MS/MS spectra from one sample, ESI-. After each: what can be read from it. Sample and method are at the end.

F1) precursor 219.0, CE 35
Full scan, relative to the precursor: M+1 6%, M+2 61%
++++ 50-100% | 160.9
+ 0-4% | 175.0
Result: Ion formula probably C8H5Cl2O3-. This scan alone may not settle the call. RT 16.3 min.

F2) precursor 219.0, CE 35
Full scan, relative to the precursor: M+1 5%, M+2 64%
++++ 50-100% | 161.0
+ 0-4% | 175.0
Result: Ion formula probably C8H5Cl2O3-. RT 16.3 min.

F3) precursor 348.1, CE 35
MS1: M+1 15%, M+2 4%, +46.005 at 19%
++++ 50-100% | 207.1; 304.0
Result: Ion formula probably C16H18N3O4S-. This scan alone may not settle the call. RT 16.4 min.

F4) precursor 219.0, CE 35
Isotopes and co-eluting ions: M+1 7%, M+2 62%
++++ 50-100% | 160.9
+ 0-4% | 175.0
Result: The ion is C8H5Cl2O3-. This scan alone may not settle the call. RT 16.4 min.

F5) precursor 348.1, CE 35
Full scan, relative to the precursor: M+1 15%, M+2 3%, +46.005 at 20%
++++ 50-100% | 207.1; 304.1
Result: Ion formula probably C16H18N3O4S-. This scan alone may not settle the call. RT 16.4 min.

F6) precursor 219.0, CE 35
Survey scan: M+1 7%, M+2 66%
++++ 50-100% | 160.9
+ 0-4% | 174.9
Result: Ion formula probably C8H5Cl2O3-. This scan alone may not settle the call. RT 16.4 min.

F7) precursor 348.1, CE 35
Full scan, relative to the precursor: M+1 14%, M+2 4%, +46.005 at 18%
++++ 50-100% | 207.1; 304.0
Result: Ion formula probably C16H18N3O4S-. This scan alone may not settle the call. RT 16.4 min.

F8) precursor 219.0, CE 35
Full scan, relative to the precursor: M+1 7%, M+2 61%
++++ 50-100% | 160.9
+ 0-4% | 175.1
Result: Tentatively 2,4-Dichlorophenoxyacetic acid, O=C(O)COc1ccc(Cl)cc1Cl (C8H6Cl2O3, [M-H]-). RT 16.4 min.

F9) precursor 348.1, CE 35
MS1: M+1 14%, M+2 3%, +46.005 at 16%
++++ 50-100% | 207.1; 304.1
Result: [M-H]- of C16H19N3O4S; a weak lead is Ampicillin, CC1(C)SC2C(NC(=O)C(N)c3ccccc3)C(=O)N2C1C(=O)O or something close to it. This scan alone may not settle the call. RT 16.4 min.
Ranked candidates for C16H19N3O4S [M-H]-: Ampicillin, CC1(C)SC2C(NC(=O)C(N)c3ccccc3)C(=O)N2C1C(=O)O 0.56 | CC1(C)SC2CN(NC(=O)Cc3ccccc3)C(=O)N2C1C(=O)O 0.06 | Penicillin T, CC1(C)SC2C(NC(=O)Cc3ccc(N)cc3)C(=O)N2C1C(=O)O 0.06 | cephradine, CC1=C(C(=O)O)N2C(=O)C(NC(=O)C(N)C3=CCC=CC3)C2SC1 0.04 | something else 0.28

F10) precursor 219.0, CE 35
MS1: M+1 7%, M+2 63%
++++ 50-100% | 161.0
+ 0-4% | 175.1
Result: Ion formula probably C8H5Cl2O3-. RT 16.4 min.

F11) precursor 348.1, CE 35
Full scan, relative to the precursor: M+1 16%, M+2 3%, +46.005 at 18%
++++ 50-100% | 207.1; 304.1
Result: Ion formula probably C16H18N3O4S-. This scan alone may not settle the call. RT 16.5 min.

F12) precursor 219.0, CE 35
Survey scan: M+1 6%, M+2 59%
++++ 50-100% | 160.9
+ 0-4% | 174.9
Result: Ion formula probably C8H5Cl2O3-. This scan alone may not settle the call. RT 16.5 min.

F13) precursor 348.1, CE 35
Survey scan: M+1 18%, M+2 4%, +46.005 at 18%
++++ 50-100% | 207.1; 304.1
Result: Ion formula probably C16H18N3O4S-. This scan alone may not settle the call. RT 16.5 min.

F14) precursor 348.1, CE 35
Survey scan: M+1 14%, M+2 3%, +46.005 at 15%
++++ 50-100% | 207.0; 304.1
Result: [M-H]- of C16H19N3O4S; a weak lead is Ampicillin, CC1(C)SC2C(NC(=O)C(N)c3ccccc3)C(=O)N2C1C(=O)O or something close to it. This scan alone may not settle the call. RT 16.6 min.
Ranked candidates for C16H19N3O4S [M-H]-: Ampicillin, CC1(C)SC2C(NC(=O)C(N)c3ccccc3)C(=O)N2C1C(=O)O 0.56 | CC1(C)SC2CN(NC(=O)Cc3ccccc3)C(=O)N2C1C(=O)O 0.06 | Penicillin T, CC1(C)SC2C(NC(=O)Cc3ccc(N)cc3)C(=O)N2C1C(=O)O 0.06 | cephradine, CC1=C(C(=O)O)N2C(=O)C(NC(=O)C(N)C3=CCC=CC3)C2SC1 0.04 | something else 0.28

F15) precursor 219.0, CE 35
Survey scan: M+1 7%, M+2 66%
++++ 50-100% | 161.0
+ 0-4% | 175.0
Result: Ion formula probably C8H5Cl2O3-. RT 16.6 min.

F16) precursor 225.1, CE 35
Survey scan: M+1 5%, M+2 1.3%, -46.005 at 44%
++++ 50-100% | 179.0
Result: Ion formula probably C7H13O8-. This scan alone may not settle the call. RT 16.6 min.

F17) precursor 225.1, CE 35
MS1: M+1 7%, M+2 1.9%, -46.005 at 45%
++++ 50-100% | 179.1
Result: Ion formula probably C7H13O8-. This scan alone may not settle the call. RT 16.6 min.

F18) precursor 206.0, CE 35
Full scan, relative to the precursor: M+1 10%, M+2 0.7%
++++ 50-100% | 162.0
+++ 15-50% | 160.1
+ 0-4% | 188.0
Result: Ion formula probably C10H8NO4-. This scan alone may not settle the call. RT 16.6 min.

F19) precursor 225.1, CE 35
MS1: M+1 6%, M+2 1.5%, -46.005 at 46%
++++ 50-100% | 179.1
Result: Ion formula probably C7H13O8-. This scan alone may not settle the call. RT 16.6 min.

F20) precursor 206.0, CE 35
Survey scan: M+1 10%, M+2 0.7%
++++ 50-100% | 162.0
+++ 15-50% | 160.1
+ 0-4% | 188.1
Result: Ion formula probably C10H8NO4-. This scan alone may not settle the call. RT 16.7 min.

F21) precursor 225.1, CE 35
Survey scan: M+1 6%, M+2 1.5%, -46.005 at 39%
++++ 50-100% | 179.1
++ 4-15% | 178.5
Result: Ion formula probably C7H13O8-. This scan alone may not settle the call. RT 16.7 min.

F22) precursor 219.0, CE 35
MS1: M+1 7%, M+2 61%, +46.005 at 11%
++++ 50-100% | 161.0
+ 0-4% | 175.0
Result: Tentatively 2,4-Dichlorophenoxyacetic acid, O=C(O)COc1ccc(Cl)cc1Cl (C8H6Cl2O3, [M-H]-). RT 16.7 min.

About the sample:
Listed for the study as a whole: Jatropha curcas, blank sample
Instrument: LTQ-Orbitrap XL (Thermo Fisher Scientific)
Sample: organism: Jatropha curcas; isolate: KDRI2022_SE15_JC0001; tissue: fruit; dev stage: stage 1 (female flower-buds)
Title: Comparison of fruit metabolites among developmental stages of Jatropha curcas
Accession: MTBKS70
